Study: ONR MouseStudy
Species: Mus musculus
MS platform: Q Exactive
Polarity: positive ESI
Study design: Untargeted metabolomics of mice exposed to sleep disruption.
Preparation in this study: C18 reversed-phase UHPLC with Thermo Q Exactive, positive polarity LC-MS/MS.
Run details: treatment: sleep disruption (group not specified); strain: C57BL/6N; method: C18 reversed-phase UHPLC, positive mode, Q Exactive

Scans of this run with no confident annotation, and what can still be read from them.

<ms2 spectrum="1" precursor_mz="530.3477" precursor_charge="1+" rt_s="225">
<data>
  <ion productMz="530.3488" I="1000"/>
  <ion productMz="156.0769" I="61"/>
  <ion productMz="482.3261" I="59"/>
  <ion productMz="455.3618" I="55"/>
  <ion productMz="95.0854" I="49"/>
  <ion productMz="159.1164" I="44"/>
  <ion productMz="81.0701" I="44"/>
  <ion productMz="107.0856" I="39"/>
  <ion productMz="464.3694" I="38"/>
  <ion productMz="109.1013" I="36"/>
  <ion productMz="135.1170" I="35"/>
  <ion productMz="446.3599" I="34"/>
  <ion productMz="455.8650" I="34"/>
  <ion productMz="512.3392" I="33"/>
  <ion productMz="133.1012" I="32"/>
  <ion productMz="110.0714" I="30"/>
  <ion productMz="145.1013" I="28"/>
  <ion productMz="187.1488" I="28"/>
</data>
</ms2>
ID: Tentative composition C31H48NO6+.
Peaks: 530.3488 C31H48NO6+ precursor | 512.3392 C31H46NO5+ loss of H2O | 482.3261 C30H44NO4+ loss of CH4O2 | 446.3599 C28H48NO3+ loss of C3O3 | 187.1488 C14H19+ | 159.1164 C12H15+ | 145.1013 C11H13+ | 135.1170 C10H15+ | 133.1012 C10H13+ | 109.1013 C8H13+ | 107.0856 C8H11+ | 95.0854 C7H11+ | 81.0701 C6H9+

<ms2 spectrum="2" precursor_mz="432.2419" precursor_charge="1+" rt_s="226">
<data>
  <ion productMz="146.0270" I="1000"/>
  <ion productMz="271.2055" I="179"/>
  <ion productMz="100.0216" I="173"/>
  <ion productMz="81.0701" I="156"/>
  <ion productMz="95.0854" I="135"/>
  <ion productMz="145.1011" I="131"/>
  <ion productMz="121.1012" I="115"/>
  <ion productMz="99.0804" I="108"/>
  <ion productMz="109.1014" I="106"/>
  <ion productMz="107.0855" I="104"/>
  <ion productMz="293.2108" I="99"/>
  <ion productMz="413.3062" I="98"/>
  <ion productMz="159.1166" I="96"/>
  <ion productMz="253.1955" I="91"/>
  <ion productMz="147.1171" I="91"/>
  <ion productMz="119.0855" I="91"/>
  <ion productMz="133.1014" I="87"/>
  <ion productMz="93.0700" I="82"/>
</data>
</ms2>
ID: Ion C21H38NO6S+, likely [M+H]+ of C21H37NO6S; structure open. This scan alone may not settle the call.
Peaks: 293.2108 C18H29O3+ loss of C3H9NO3S | 271.2055 C19H27O+ loss of C2H11NO5S | 253.1955 C19H25+ loss of C2H13NO6S | 159.1166 C12H15+ | 147.1171 C11H15+ | 146.0270 C5H8NO2S+ | 145.1011 C11H13+ | 133.1014 C10H13+ | 119.0855 C9H11+ | 109.1014 C8H13+ | 107.0855 C8H11+ | 100.0216 C4H6NS+ | 99.0804 C6H11O+ | 95.0854 C7H11+ | 93.0700 C7H9+ | 81.0701 C6H9+

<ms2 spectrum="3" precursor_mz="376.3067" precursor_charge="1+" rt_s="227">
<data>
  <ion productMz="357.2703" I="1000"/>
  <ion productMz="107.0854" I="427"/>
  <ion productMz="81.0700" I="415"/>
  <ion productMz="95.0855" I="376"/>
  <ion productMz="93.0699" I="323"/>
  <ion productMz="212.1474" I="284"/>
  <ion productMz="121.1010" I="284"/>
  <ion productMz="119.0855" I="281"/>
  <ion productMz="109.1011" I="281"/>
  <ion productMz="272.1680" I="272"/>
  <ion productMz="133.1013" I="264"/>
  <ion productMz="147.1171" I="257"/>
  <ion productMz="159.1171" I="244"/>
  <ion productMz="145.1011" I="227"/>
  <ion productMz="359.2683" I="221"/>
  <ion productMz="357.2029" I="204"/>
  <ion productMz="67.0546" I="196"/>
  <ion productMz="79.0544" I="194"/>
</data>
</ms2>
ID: Tentative composition C20H42NO5+. This scan alone may not settle the call.
Peaks: 159.1171 C12H15+ | 147.1171 C11H15+ | 145.1011 C11H13+ | 133.1013 C10H13+ | 119.0855 C9H11+ | 109.1011 C8H13+ | 107.0854 C8H11+ | 95.0855 C7H11+ | 93.0699 C7H9+ | 81.0700 C6H9+ | 79.0544 C6H7+ | 67.0546 C5H7+

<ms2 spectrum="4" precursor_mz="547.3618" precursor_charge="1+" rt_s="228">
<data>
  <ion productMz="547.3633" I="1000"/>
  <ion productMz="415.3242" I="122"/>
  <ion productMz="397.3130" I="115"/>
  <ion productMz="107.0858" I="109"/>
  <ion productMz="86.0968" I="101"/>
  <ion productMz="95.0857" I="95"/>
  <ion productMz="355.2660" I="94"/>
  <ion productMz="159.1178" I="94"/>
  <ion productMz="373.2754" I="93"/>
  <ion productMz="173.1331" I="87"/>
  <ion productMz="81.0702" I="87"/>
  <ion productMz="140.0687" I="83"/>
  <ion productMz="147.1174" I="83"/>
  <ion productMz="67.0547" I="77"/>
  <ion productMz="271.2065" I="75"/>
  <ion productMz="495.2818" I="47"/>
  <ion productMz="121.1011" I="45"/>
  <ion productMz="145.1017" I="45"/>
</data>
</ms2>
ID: Fragments with one fitting formula: 173.1331 C13H17+, 159.1178 C12H15+, 147.1174 C11H15+, 145.1017 C11H13+, 107.0858 C8H11+, 95.0857 C7H11+, 86.0968 C5H12N+, 81.0702 C6H9+, 67.0547 C5H7+. Often a marker: 86.0968 (leucine or isoleucine immonium); isomers are possible.

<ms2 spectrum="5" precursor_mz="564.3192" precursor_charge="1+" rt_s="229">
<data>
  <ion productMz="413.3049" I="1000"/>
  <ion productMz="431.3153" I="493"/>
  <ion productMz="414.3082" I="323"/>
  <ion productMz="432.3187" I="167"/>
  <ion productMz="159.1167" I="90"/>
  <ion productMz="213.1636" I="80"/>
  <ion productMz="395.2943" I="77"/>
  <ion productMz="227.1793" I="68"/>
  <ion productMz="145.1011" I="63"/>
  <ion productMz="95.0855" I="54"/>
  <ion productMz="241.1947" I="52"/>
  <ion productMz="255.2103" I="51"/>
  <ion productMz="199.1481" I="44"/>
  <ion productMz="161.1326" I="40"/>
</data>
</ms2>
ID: Ion C27H50NO9S+, likely [M+NH4]+ of C27H46O9S; structure open.

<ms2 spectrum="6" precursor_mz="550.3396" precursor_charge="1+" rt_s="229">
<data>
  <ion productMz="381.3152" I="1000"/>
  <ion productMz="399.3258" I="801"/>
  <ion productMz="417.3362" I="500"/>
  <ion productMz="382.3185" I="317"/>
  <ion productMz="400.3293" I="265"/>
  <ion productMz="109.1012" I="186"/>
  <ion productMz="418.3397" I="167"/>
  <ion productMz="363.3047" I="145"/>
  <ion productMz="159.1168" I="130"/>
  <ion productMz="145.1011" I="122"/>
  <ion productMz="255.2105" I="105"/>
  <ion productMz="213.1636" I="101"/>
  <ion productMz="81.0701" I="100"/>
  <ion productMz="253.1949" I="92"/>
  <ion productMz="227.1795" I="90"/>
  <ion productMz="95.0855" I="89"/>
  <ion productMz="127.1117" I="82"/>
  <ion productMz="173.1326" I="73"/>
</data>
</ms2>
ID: Ion C27H52NO8S+, likely [M+NH4]+ of C27H48O8S; structure open.

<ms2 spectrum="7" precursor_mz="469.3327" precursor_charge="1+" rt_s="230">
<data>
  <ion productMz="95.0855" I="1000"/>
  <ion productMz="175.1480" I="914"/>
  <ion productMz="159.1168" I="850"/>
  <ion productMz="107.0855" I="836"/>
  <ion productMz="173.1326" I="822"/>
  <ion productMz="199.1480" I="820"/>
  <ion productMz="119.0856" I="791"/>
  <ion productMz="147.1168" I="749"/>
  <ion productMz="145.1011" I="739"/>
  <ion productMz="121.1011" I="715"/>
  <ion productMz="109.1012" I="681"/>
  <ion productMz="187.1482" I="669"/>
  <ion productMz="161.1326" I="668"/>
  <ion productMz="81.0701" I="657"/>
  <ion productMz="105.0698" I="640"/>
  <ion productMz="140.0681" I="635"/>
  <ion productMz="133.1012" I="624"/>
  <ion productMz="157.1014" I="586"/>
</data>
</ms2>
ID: Fragments with one fitting formula: 173.1326 C13H17+, 161.1326 C12H17+, 159.1168 C12H15+, 157.1014 C12H13+, 147.1168 C11H15+, 145.1011 C11H13+, 133.1012 C10H13+, 119.0856 C9H11+, 109.1012 C8H13+, 107.0855 C8H11+, 105.0698 C8H9+, 95.0855 C7H11+, 81.0701 C6H9+.

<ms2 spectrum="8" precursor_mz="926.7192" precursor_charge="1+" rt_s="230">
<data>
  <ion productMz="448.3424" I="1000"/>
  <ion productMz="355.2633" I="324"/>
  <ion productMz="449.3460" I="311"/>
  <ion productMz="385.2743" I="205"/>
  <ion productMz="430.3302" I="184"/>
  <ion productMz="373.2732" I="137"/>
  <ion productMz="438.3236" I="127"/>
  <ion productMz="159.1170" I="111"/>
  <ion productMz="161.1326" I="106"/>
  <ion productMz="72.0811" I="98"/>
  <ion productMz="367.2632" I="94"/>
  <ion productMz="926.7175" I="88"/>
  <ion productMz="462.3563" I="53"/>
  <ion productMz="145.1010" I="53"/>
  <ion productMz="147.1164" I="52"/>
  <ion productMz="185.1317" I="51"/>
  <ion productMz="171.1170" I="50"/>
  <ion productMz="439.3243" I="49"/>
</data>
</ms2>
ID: Fragments with one fitting formula: 161.1326 C12H17+, 159.1170 C12H15+, 147.1164 C11H15+, 145.1010 C11H13+, 72.0811 C4H10N+.
